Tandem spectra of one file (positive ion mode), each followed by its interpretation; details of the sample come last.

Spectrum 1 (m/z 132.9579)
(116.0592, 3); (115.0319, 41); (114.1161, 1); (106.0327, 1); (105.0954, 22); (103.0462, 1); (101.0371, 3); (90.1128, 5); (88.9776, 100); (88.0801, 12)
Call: Likely inorganic or metal-containing ion. tR 5.8 min.

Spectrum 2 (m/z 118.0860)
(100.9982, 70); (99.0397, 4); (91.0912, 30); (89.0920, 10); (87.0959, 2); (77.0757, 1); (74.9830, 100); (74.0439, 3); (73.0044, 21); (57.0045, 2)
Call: Best ion formula, uncertain: C5H12NO2+. Much of the strong signal is not assigned to this ion. tR 5.8 min.

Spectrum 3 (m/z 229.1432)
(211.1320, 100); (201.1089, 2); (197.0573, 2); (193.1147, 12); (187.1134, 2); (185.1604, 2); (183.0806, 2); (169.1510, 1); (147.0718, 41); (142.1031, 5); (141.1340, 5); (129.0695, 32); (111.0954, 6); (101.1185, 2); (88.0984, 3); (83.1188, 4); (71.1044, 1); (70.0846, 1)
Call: Ion C12H21O4+, likely [M+H]+ of C12H20O4; structure open. tR 5.8 min.
Peak formulas, by exact mass: 211.1320: C12H19O3+ | 129.0695: C10H9+

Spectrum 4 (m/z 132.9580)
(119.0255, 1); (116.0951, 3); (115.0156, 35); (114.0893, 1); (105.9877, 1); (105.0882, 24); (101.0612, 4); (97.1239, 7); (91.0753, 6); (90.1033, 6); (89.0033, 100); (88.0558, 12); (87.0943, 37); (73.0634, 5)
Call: Likely inorganic or metal-containing ion. A better scan would help confirm this. tR 5.8 min.

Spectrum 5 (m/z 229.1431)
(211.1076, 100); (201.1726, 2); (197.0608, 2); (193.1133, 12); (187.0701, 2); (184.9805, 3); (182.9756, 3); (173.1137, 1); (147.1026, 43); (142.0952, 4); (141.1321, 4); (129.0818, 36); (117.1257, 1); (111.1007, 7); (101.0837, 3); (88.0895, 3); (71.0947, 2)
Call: Best ion formula, uncertain: C12H21O4+. A better scan would help confirm this. Much of the strong signal is not assigned to this ion. tR 5.9 min.

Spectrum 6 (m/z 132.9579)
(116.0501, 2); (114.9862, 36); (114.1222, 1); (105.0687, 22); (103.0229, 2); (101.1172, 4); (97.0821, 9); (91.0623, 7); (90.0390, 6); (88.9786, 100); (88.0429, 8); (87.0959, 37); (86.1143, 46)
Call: Likely inorganic or metal-containing ion. A better scan would help confirm this. tR 5.9 min.

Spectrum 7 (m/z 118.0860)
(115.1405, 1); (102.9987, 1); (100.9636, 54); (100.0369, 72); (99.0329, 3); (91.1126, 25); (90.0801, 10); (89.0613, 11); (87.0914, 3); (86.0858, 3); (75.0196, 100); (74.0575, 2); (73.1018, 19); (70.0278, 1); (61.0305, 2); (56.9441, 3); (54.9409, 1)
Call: Best ion formula, uncertain: C5H12NO2+. Much of the strong signal is not assigned to this ion. tR 5.9 min.

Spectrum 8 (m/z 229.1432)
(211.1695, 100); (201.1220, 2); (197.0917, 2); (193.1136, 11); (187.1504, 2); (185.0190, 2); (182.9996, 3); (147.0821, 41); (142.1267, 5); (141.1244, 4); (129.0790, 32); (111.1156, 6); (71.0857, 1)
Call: Best ion formula, uncertain: C12H21O4+. A better scan would help confirm this. Much of the strong signal is not assigned to this ion. tR 5.9 min.

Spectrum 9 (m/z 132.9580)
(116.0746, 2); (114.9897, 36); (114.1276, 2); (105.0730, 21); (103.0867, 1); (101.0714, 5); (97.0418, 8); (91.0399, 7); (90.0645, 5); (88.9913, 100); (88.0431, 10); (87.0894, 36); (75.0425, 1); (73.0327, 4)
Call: Likely inorganic or metal-containing ion. A better scan would help confirm this. tR 5.9 min.

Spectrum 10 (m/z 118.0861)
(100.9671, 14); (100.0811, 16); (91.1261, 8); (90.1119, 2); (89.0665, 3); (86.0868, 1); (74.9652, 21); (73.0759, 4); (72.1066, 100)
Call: Ion formula C5H12NO2+; adduct and structure open. Much of the strong signal is not assigned to this ion. tR 5.9 min.

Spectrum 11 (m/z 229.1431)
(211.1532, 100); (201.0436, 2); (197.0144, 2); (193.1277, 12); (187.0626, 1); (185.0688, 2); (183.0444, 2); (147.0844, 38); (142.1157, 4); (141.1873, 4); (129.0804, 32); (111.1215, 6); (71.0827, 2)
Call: Best ion formula, uncertain: C12H21O4+. A better scan would help confirm this. Much of the strong signal is not assigned to this ion. tR 5.9 min.

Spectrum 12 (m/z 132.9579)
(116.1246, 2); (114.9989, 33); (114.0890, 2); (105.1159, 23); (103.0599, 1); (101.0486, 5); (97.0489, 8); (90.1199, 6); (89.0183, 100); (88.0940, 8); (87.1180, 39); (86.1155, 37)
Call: Likely inorganic or metal-containing ion. A better scan would help confirm this. tR 5.9 min.

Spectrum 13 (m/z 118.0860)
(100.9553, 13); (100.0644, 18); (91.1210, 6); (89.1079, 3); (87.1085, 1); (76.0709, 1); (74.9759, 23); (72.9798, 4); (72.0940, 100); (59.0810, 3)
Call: Ion formula C5H12NO2+; adduct and structure open. tR 5.9 min.

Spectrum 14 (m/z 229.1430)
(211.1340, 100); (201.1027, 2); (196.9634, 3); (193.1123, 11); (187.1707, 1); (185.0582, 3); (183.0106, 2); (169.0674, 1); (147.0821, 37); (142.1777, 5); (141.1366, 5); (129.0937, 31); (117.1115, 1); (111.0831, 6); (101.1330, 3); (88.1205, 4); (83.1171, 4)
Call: Best ion formula, uncertain: C12H21O4+. tR 5.9 min.
Peak formulas, by exact mass: 211.1340: C12H19O3+

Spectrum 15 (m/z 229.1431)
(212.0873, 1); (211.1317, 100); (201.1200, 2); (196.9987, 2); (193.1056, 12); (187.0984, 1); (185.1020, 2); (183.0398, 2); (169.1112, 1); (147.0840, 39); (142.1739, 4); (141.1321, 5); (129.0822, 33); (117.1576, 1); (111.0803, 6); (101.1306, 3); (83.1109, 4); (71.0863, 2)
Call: Ion C12H21O4+, likely [M+H]+ of C12H20O4; structure open. A better scan would help confirm this. tR 5.9 min.
Peak formulas, by exact mass: 211.1317: C12H19O3+ | 111.0803: C7H11O+

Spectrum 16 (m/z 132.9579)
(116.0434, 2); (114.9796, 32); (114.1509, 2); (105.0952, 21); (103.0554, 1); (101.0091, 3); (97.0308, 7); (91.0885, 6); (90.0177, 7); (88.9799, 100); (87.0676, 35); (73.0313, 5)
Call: Likely inorganic or metal-containing ion. A better scan would help confirm this. tR 5.9 min.

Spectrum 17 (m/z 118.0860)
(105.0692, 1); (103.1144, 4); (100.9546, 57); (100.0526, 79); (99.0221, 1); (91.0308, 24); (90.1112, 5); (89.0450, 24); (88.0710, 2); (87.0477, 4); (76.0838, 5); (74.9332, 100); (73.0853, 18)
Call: Best ion formula, uncertain: C5H12NO2+. A better scan would help confirm this. Much of the strong signal is not assigned to this ion. tR 5.9 min.

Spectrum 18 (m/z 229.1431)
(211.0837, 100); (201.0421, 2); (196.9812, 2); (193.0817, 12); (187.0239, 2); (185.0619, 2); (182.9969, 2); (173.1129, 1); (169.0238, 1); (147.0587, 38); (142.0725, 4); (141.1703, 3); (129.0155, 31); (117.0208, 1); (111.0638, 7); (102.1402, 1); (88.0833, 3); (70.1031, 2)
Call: Ion formula C12H21O4+; adduct and structure open. A better scan would help confirm this. Much of the strong signal is not assigned to this ion. tR 5.9 min.

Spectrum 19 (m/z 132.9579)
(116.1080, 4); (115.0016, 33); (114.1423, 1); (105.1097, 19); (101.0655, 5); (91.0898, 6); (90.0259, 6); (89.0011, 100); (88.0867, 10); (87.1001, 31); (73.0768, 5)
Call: Likely inorganic or metal-containing ion. A better scan would help confirm this. tR 5.9 min.

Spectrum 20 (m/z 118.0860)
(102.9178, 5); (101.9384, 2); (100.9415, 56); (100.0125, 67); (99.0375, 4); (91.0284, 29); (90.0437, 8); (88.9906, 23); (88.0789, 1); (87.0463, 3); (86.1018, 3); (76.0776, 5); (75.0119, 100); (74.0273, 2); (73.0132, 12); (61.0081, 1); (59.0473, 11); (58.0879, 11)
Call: Ion formula C5H12NO2+; adduct and structure open. A better scan would help confirm this. Much of the strong signal is not assigned to this ion. tR 5.9 min.

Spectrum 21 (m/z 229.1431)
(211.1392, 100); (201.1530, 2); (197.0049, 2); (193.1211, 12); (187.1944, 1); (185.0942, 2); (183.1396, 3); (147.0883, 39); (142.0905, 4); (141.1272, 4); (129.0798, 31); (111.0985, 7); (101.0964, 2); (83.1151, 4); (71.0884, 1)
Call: Best ion formula, uncertain: C12H21O4+. Much of the strong signal is not assigned to this ion. tR 6.0 min.

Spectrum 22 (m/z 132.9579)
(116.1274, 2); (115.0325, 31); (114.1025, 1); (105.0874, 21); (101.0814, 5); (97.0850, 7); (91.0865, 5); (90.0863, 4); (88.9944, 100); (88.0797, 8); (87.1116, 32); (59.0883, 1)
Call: Likely inorganic or metal-containing ion. A better scan would help confirm this. tR 6.0 min.

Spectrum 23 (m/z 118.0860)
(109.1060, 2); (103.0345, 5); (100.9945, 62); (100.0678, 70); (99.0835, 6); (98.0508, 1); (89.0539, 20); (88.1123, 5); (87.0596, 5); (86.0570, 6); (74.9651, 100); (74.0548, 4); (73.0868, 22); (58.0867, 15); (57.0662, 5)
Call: Best ion formula, uncertain: C5H12NO2+. A better scan would help confirm this. Much of the strong signal is not assigned to this ion. tR 6.0 min.

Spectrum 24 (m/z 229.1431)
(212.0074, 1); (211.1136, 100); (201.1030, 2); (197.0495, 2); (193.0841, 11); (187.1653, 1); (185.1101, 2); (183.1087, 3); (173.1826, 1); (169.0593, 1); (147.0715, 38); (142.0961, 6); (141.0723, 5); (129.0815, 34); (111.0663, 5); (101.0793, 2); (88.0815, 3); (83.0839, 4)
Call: Ion formula C12H21O4+; adduct and structure open. A better scan would help confirm this. Much of the strong signal is not assigned to this ion. tR 6.0 min.

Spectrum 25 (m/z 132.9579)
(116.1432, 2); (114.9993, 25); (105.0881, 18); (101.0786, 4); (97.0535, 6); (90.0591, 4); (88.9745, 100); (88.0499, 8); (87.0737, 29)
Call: Likely inorganic or metal-containing ion. A better scan would help confirm this. tR 6.0 min.

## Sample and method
Organism or sample type: Homo sapiens
MS platform: LTQ Orbitrap Velos (Thermo Scientific)
Preparation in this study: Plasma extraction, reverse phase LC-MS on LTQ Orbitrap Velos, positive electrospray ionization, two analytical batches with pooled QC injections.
This injection: material: maternal plasma
Project: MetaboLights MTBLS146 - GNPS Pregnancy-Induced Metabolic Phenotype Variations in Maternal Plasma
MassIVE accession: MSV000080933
